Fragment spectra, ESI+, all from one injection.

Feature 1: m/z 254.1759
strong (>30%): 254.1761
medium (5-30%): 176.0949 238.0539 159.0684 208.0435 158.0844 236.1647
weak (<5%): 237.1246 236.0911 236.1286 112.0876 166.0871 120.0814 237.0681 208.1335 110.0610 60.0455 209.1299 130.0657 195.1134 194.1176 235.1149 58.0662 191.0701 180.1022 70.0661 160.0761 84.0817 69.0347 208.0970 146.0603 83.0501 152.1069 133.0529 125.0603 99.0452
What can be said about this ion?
Ion formula probably C14H24NO3+. This scan alone may not settle the call. Elutes at 2.9 min.

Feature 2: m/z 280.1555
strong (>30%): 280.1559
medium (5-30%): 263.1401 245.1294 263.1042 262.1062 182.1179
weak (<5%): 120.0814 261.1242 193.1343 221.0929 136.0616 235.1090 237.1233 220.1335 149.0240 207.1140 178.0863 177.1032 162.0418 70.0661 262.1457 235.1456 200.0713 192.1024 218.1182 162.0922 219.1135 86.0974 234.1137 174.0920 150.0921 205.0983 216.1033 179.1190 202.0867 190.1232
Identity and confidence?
Ion formula probably C15H22NO4+. This scan alone may not settle the call. Elutes at 2.9 min.

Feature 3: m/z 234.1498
strong (>30%): 234.1489 [C14H20NO2+ (precursor)]
medium (5-30%): 217.0979 188.1074 [C12H14NO+ loss of C2H6O]
weak (<5%): 216.1024 175.0874 216.1384 [C14H18NO+ loss of H2O] 190.1236 [C12H16NO+ loss of C2H4O] 217.1319 132.1025 [C6H14NO2+] 113.0604 [C6H9O2+] 164.0737 206.1176 [C12H16NO2+ loss of C2H4] 86.0610 [C4H8NO+] 181.0974 104.0536 98.0610 [C5H8NO+] 216.1958 72.0818 [C4H10N+] 162.0916 [C10H12NO+ loss of C4H8O] 120.0813 [C8H10N+] 142.0868 [C7H12NO2+ loss of C7H8] 85.0295 [C4H5O2+] 111.0447 [C6H7O2+] 83.0501 [C5H7O+] 74.0611 [C3H8NO+] 191.1185 100.0765 [C5H10NO+] 86.0972 [C5H12N+] 110.0608 [C6H8NO+] 99.0448 [C5H7O2+] 59.0503 [C3H7O+] 88.0765 [C4H10NO+] 124.0761 [C7H10NO+] 132.0812 [C9H10N+] 174.1282 [C12H16N+ loss of C2H4O2] 128.0709 [C6H10NO2+]
Best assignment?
The ion is C14H20NO2+. Elutes at 2.9 min.

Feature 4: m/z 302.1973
strong (>30%): 102.0922 [C5H12NO+] 302.1992 [C15H28NO5+ (precursor)]
medium (5-30%): 123.1175 [C9H15+] 86.0974 [C5H12N+] 81.0709 [C6H9+] 62.0611 [C2H8NO+] 84.0817 [C5H10N+]
weak (<5%): 128.1076 [C7H14NO+] 70.0661 [C4H8N+] 58.0663 103.0955 84.0453 72.0819 138.0555 60.0455 102.0559 74.0611 83.0501 86.0610 128.0712 111.0448 152.0706 126.0554 95.0864 124.1206 116.0711
Which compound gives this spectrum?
[M+H]+ of C15H27NO5; best candidate, uncertain: CC1(C)CC(OC(=O)CCC(=O)O)CC(C)(C)N1CCO. Elutes at 2.9 min.
Structure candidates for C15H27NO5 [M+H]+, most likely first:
- CC1(C)CC(OC(=O)CCC(=O)O)CC(C)(C)N1CCO: 62%
- CC1(C)CC(O)CC(C)(C)N1CCOC(=O)CCC(=O)O: 5%
- CCON1C(C)(C)CC(OC(=O)CCC(=O)O)CC1(C)C: 4%
- CC(O)N1C(C)(C)CC(OC(=O)CCC(=O)O)CC1(C)C: 3%
- other: 26%

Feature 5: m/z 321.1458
strong (>30%): 321.1467 [C16H21N2O5+ (precursor)]
medium (5-30%): 303.1358 [C16H19N2O4+ loss of H2O] 138.0553 [C7H8NO2+] 303.0988 304.1221 126.0555 [C6H8NO2+]
weak (<5%): 84.0455 [C4H6NO+] 275.1403 [C15H19N2O3+ loss of CH2O2] 168.0651 [C8H10NO3+] 70.0662 [C4H8N+] 144.0661 [C6H10NO3+] 98.0611 [C5H8NO+] 277.1199 [C14H17N2O4+ loss of C2H4O] 177.1160 [C11H15NO+•] 83.0500 [C5H7O+] 124.0763 [C7H10NO+] 130.0867 [C6H12NO2+] 289.1190 [C15H17N2O4+ loss of CH4O] 276.1276 277.1571 [C15H21N2O3+ loss of CO2] 85.0294 [C4H5O2+] 96.0452 [C5H6NO+] 304.1602 110.0609 [C6H8NO+] 261.1250 [C14H17N2O3+ loss of C2H4O2] 176.1077 [C11H14NO+] 259.1455 [C15H19N2O2+ loss of CH2O3] 84.0818 [C5H10N+] 72.0819 [C4H10N+] 58.0662 [C3H8N+] 206.1181 [C12H16NO2+] 128.0715 [C6H10NO2+] 275.1025 [C14H15N2O4+ loss of C2H6O] 233.1299 [C13H17N2O2+ loss of C3H4O3] 99.0446 [C5H7O2+] 152.0713 [C8H10NO2+]
What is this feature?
C16H21N2O5+; most likely C16H20N2O5 as [M+H]+. No structure assigned. Elutes at 2.9 min.

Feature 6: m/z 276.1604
strong (>30%): 276.1609 [C16H22NO3+ (precursor)]
medium (5-30%): 259.1088 231.1141
weak (<5%): 84.0454 [C4H6NO+] 258.1503 [C16H20NO2+ loss of H2O] 98.0607 [C5H8NO+] 120.0812 [C8H10N+] 138.0552 [C7H8NO2+] 259.1470 70.0661 [C4H8N+] 232.1337 [C14H18NO2+ loss of C2H4O] 217.0987 110.0608 [C6H8NO+] 86.0974 [C5H12N+] 111.0449 [C6H7O2+] 184.0974 [C9H14NO3+ loss of C7H8] 152.0713 [C8H10NO2+] 230.1190 [C14H16NO2+ loss of C2H6O] 166.0870 [C9H12NO2+] 83.0501 [C5H7O+] 84.0818 [C5H10N+] 126.0557 [C6H8NO2+] 75.0451 [C3H7O2+] 85.0294 [C4H5O2+] 260.1291 [C15H18NO3+ loss of CH4] 258.1182 99.0449 [C5H7O2+] 96.0452 [C5H6NO+] 81.0708 [C6H9+] 83.0614 233.1305 95.0500 [C6H7O+] 170.0821 [C8H12NO3+] 116.0713 [C5H10NO2+] 81.0344 [C5H5O+] 101.0604 [C5H9O2+]
What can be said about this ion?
Ion formula probably C16H22NO3+. Elutes at 2.9 min.

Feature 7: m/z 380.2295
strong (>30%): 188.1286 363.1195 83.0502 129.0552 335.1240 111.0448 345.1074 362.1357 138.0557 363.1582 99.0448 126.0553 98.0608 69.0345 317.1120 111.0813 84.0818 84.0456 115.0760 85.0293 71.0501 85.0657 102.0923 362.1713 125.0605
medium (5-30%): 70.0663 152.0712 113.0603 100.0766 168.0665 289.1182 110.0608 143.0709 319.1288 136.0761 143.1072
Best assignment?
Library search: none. No formula scored well. Fragments with one fitting formula: 102.0923 C5H12NO+, 100.0766 C5H10NO+, 85.0657 C5H9O+, 85.0293 C4H5O2+, 84.0818 C5H10N+, 84.0456 C4H6NO+, 83.0502 C5H7O+, 71.0501 C4H7O+, 70.0663 C4H8N+, 69.0345 C4H5O+. Elutes at 2.9 min.

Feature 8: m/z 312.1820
strong (>30%): 312.1816 [C16H26NO5+ (precursor)]
medium (5-30%): 295.1311 294.1375 293.1144 294.0968 70.0662 [C4H8N+] 294.1717 [C16H24NO4+ loss of H2O] 128.0710 [C6H10NO2+] 267.1356
weak (<5%): 124.0763 [C7H10NO+] 86.0975 [C5H12N+] 152.0711 [C8H10NO2+] 293.1516 248.0908 252.1237 [C13H18NO4+ loss of C3H8O] 266.0991 136.0762 [C8H10NO+] 265.1194 192.1030 [C11H14NO2+] 84.0817 [C5H10N+] 204.1026 164.0712 [C9H10NO2+] 249.1242 110.0608 [C6H8NO+] 84.0453 [C4H6NO+] 109.0659 [C7H9O+] 95.0498 [C6H7O+] 138.0918 [C8H12NO+] 83.0500 [C5H7O+] 178.0868 [C10H12NO2+] 206.0825 266.1408 [C14H20NO4+ loss of C2H6O] 111.0450 [C6H7O2+] 166.0868 [C9H12NO2+] 234.1136 [C13H16NO3+ loss of C3H10O2] 93.0709 [C7H9+]
Best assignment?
Ion formula probably C16H26NO5+. Another ion of the same compound would help confirm this. Elutes at 2.9 min.

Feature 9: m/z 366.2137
strong (>30%): 174.1132 [C8H16NO3+] 88.0766 [C4H10NO+] 349.1411
medium (5-30%): 349.1059 112.0766 [C6H10NO+] 83.0501 [C5H7O+] 138.0555 [C7H8NO2+] 126.0555 [C6H8NO2+] 74.0611 [C3H8NO+] 98.0610 [C5H8NO+] 132.1028 [C6H14NO2+] 348.1096 111.0449 [C6H7O2+] 84.0454 [C4H6NO+] 142.0868 [C7H12NO2+] 188.0922 [C8H14NO4+] 100.0763 [C5H10NO+] 144.0662 [C6H10NO3+] 168.0658 [C8H10NO3+] 101.0605 [C5H9O2+] 128.0711 [C6H10NO2+] 348.1542 70.0663 [C4H8N+] 334.1866 [C15H28NO7+ loss of CH4O] 188.1289 [C9H18NO3+] 116.0714 [C5H10NO2+] 321.1079 85.0295 [C4H5O2+] 118.0869 [C5H12NO2+] 99.0451 [C5H7O2+] 120.0816 [C8H10N+] 110.0609 [C6H8NO+] 303.1351 113.0606 [C6H9O2+] 124.0764 [C7H10NO+] 321.1442
Identity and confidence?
C16H32NO8+; most likely C16H31NO8 as [M+H]+. No structure assigned. Elutes at 2.9 min.

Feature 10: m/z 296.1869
strong (>30%): 296.1880 [C16H26NO4+ (precursor)]
medium (5-30%): 279.1361 88.0403 [C3H6NO2+]
weak (<5%): 277.1191 124.1126 [C8H14N+] 278.1067 279.1003 236.1304 [C13H18NO3+ loss of C3H8O] 251.1039 238.1083 [C12H16NO4+ loss of C4H10] 251.1401 278.1778 [C16H24NO3+ loss of H2O] 263.1041 234.1127 [C13H16NO3+ loss of C3H10O] 233.1296 235.1105 111.0450 [C6H7O2+] 250.1075 124.0766 [C7H10NO+] 278.1423 261.1249 84.0821 [C5H10N+] 127.0399 [C6H7O3+] 190.0880 69.0347 [C4H5O+] 164.0720 [C9H10NO2+] 136.0768 [C8H10NO+] 70.0664 [C4H8N+] 192.1032 [C11H14NO2+] 260.0938 97.0296 [C5H5O2+] 98.0610 [C5H8NO+] 206.1192 [C12H16NO2+ loss of C4H10O2] 164.1080 [C10H14NO+] 178.0878 [C10H12NO2+] 236.0932
Which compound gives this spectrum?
Ion formula probably C16H26NO4+. This scan alone may not settle the call. Elutes at 3.0 min.

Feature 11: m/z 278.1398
strong (>30%): 278.1406 [C15H20NO4+ (precursor)]
medium (5-30%): 261.1246
weak (<5%): 233.1294 260.0909 260.1279 [C15H18NO3+ loss of H2O] 261.0897 149.0237 [C8H5O3+] 218.1180 [C13H16NO2+ loss of C2H4O2] 232.0965 [C13H14NO3+ loss of C2H6O] 85.0293 [C4H5O2+] 219.1128 84.0455 [C4H6NO+] 124.0761 [C7H10NO+] 232.1349 [C14H18NO2+ loss of CH2O2] 247.1076 190.0866 [C11H12NO2+ loss of C4H8O2] 217.0981 99.0451 [C5H7O2+] 234.1470 259.1110 216.1033 [C13H14NO2+ loss of C2H6O2] 204.1016 [C12H14NO2+ loss of C3H6O2] 233.0961 234.1109 246.1131 [C14H16NO3+ loss of CH4O] 162.0918 [C10H12NO+] 70.0661 [C4H8N+] 200.1076 [C13H14NO+ loss of C2H6O3] 214.0872 [C13H12NO2+ loss of C2H8O2] 120.0817 [C8H10N+] 128.0713 [C6H10NO2+] 231.1139 134.0973 [C9H12N+] 69.0345 [C4H5O+] 260.1661 235.1459
Annotation?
C15H20NO4+; most likely C15H19NO4 as [M+H]+. No structure assigned. Elutes at 3.0 min.

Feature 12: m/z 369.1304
strong (>30%): 351.1197 [C16H19N2O7+ loss of H2O] 369.1297 [C16H21N2O8+ (precursor)] 70.0662 [C4H8N+] 351.1575 333.1093 [C16H17N2O6+ loss of 2 H2O] 352.0989 323.1237 [C15H19N2O6+ loss of CH2O2] 305.1115 [C12H19NO8+•] 130.0869 [C6H12NO2+]
medium (5-30%): 169.0985 [C8H13N2O2+] 110.0609 [C6H8NO+] 306.0989 [C15H16NO6+ loss of CH5NO2] 334.0948 [C16H16NO7+ loss of H2O + NH3] 128.0712 [C6H10NO2+] 324.1093 [C15H18NO7+ loss of CH3NO] 102.0558 [C4H8NO2+] 164.0715 [C9H10NO2+] 84.0453 [C4H6NO+] 198.1252 138.0557 [C7H8NO2+] 168.0666 [C8H10NO3+] 152.0713 [C8H10NO2+] 85.0295 [C4H5O2+] 111.0448 [C6H7O2+] 337.1042 [C15H17N2O7+ loss of CH4O] 116.0716 [C5H10NO2+] 136.0764 [C8H10NO+] 83.0500 [C5H7O+] 162.0921 [C10H12NO+] 309.1089 [C14H17N2O6+ loss of C2H4O2] 262.1087 [C14H16NO4+] 190.0879 [C11H12NO2+] 217.0871 [C13H13O3+] 72.0818 [C4H10N+] 352.1801 124.0764 [C7H10NO+]
Best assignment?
Ion formula probably C16H21N2O8+. This scan alone may not settle the call. Elutes at 3.0 min.

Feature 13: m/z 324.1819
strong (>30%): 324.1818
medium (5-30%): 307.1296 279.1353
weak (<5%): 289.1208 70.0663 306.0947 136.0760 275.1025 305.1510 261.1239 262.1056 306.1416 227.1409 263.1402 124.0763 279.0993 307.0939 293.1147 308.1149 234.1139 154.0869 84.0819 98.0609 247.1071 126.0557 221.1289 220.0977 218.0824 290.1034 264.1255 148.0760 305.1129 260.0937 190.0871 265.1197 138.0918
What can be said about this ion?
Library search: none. No formula scored well. Fragments with one fitting formula: 98.0609 C5H8NO+, 84.0819 C5H10N+, 70.0663 C4H8N+. Elutes at 3.0 min.

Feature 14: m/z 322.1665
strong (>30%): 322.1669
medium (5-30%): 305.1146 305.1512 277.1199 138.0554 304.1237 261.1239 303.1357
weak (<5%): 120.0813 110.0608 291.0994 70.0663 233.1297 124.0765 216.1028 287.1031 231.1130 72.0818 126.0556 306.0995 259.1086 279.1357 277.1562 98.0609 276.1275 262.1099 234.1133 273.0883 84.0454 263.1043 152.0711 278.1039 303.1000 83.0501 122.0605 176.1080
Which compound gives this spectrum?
Likely metal adduct ion. Elutes at 3.0 min.

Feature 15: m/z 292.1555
strong (>30%): 292.1563 [C16H22NO4+ (precursor)]
medium (5-30%): 275.1403 275.1041 274.1465 [C16H20NO3+ loss of H2O]
weak (<5%): 273.1247 247.1439 99.0449 [C5H7O2+] 274.1093 247.1114 96.0816 [C6H10N+] 70.0662 [C4H8N+] 273.1609 110.0608 [C6H8NO+] 205.0987 231.1501 231.1142 162.0923 [C10H12NO+] 246.1138 [C14H16NO3+ loss of C2H6O] 83.0500 [C5H7O+] 233.1303 71.0501 [C4H7O+] 257.0926 85.0294 [C4H5O2+] 257.1296 233.0927 261.1234 276.1250 [C15H18NO4+ loss of CH4] 111.0446 [C6H7O2+] 232.1349 [C14H18NO2+ loss of C2H4O2] 220.0978 [C12H14NO3+ loss of C4H8O] 124.0764 [C7H10NO+] 248.1288 [C14H18NO3+ loss of C2H4O] 136.0762 [C8H10NO+] 84.0818 [C5H10N+] 84.0453 [C4H6NO+] 204.1029 [C12H14NO2+ loss of C4H8O2]
What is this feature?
Ion formula probably C16H22NO4+. Elutes at 3.0 min.

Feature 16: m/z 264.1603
strong (>30%): 264.1605 [C15H22NO3+ (precursor)]
medium (5-30%): 247.1092 247.1452 246.1121
weak (<5%): 219.1137 204.1024 [C12H14NO2+ loss of C3H8O] 86.0974 [C5H12N+] 218.1179 [C13H16NO2+ loss of C2H6O] 246.1507 [C15H20NO2+ loss of H2O] 245.1297 190.1235 [C12H16NO+ loss of C3H6O2] 232.0977 84.0453 [C4H6NO+] 164.0741 220.1332 [C13H18NO2+ loss of C2H4O] 220.0971 [C12H14NO3+ loss of C3H8] 176.1072 [C11H14NO+ loss of C4H8O2] 219.1489 136.0761 [C8H10NO+] 145.0653 [C10H9O+] 132.0811 [C9H10N+] 221.1283 74.0610 [C3H8NO+] 248.0924 205.0988 204.0688 190.0871 [C11H12NO2+ loss of C4H10O] 70.0662 [C4H8N+] 203.1184 176.0716 [C10H10NO2+ loss of C5H12O] 202.0872 [C12H12NO2+ loss of C3H10O] 83.0501 [C5H7O+] 233.0942 87.0451 [C4H7O2+] 101.0605 [C5H9O2+] 105.0707 [C8H9+]
Annotation?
C15H22NO3+; most likely C15H21NO3 as [M+H]+. No structure assigned. Elutes at 3.0 min.

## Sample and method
Listed for the study as a whole: Synechococcus, environmental samples
Instrument: Q Exactive
This injection: method: Pos mode, MS2
Dataset: Dissolved organic matter and algal extract Interlab Study 2021
Keywords: Marine water, Phytoplankton
Accession: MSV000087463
